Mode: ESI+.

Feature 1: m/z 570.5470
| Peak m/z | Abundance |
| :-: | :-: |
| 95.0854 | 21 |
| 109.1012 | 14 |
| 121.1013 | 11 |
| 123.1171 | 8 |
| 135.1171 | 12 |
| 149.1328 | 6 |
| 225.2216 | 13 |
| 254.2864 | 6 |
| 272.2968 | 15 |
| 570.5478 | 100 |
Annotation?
Low-mass fragments fit 149.1328 C11H17+, 135.1171 C10H15+, 123.1171 C9H15+, 121.1013 C9H13+, 109.1012 C8H13+, 95.0854 C7H11+. Elutes at 16.2 min.

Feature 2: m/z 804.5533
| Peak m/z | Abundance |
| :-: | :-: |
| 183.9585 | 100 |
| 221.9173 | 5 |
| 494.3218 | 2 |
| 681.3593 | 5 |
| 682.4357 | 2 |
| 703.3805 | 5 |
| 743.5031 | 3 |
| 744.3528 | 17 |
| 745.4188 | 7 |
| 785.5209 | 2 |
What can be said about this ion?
Tentative composition C46H79NO8P+. A better scan would help confirm this. Much of the strong signal is not assigned to this ion. Elutes at 16.4 min.

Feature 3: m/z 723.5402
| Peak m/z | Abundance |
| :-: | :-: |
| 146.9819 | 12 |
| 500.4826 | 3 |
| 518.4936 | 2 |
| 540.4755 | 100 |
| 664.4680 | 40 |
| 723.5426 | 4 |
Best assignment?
Tentatively the lipid SM 34:2;O2 (C39H77N2O6P, [M+Na]+). Estimated probability 0.55. Elutes at 16.5 min.
Peak formulas, by exact mass: 146.9819 C2H5NaO4P+ | 540.4755 C34H63NNaO2+ (C5H14NO4P lost) | 664.4680 C36H68NNaO6P+ (C3H9N lost) | 723.5426 C39H77N2NaO6P+ (precursor)

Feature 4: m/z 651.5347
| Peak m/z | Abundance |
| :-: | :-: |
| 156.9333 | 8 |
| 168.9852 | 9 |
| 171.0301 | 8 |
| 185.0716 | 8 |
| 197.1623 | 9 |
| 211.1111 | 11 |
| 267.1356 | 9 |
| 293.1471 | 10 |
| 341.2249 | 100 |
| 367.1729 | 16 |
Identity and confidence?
Composition C43H71O4+; not identified further. A better scan would help confirm this. Elutes at 16.5 min.

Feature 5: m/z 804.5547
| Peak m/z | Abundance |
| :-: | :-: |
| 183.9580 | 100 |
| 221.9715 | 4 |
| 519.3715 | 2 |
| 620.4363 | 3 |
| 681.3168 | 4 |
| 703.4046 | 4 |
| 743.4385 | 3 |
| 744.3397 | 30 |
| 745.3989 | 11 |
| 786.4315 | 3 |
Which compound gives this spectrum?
Tentative composition C46H79NO8P+. A better scan would help confirm this. Much of the strong signal is not assigned to this ion. Elutes at 16.6 min.

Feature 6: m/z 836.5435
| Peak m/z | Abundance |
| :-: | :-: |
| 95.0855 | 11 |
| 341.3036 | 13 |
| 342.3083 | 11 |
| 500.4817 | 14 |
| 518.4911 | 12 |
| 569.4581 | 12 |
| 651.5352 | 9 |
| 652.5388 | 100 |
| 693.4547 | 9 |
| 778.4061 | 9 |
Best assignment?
Composition C46H79NO10P+; not identified further. Elutes at 16.7 min.

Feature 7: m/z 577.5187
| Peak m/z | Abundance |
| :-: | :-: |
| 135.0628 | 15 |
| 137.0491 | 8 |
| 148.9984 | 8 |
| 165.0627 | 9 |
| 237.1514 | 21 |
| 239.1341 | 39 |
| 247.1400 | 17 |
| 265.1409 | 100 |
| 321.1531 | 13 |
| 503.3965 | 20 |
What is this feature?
Composition C37H69O4+; not identified further. A better scan would help confirm this. Elutes at 16.7 min.

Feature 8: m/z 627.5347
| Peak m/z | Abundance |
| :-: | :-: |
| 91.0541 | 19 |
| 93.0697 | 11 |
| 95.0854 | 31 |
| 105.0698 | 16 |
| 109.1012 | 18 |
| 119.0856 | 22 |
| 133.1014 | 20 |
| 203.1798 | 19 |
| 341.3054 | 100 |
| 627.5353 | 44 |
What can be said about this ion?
Tentative composition C41H71O4+. Elutes at 16.9 min.
Peak formulas, by exact mass: 91.0541 C7H7+ | 93.0697 C7H9+ | 95.0854 C7H11+ | 105.0698 C8H9+ | 109.1012 C8H13+ | 119.0856 C9H11+ | 133.1014 C10H13+ | 203.1798 C15H23+ | 341.3054 C21H41O3+ | 627.5353 C41H71O4+ (precursor)

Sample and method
Organism: Homo sapiens
Acquired on: LTQ Velos ETD
Preparation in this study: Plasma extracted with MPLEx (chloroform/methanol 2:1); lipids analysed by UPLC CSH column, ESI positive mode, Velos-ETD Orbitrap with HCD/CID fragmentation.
This injection: method: LC-MS/MS lipidomics, positive mode; clinical group: undiagnosed disease network participant (proband or relative); material: blood plasma
Project: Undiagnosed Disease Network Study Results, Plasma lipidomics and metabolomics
